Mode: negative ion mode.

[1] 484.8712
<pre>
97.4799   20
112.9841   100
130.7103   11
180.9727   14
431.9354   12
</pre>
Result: Reads as salt cluster ion (C7H7O14Na4K2-). A better scan would help confirm this. Confidence 0.76. Retention time: 54 s. CE 25.

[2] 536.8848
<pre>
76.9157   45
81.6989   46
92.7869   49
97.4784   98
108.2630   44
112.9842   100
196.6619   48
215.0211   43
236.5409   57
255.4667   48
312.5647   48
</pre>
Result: Likely inorganic or metal-containing ion. A better scan would help confirm this. Confidence 0.78. Retention time: 54 s. CE 25.

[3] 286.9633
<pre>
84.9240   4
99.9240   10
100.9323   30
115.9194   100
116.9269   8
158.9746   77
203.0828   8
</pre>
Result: Likely inorganic or metal-containing ion. Confidence 0.80. Retention time: 53 s. CE 25.

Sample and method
Organism: Homo sapiens
Mass spectrometer: Thermo Q Exactive Orbitrap
Material: renal cancer cells
Extract: methanol-chloroform lipid extraction
Genotype: STBD1 knockdown (shSTBD1)
Method: negative ion mode
Medium: DMEM with 10% fetal bovine serum
Strain: RCC4
Title: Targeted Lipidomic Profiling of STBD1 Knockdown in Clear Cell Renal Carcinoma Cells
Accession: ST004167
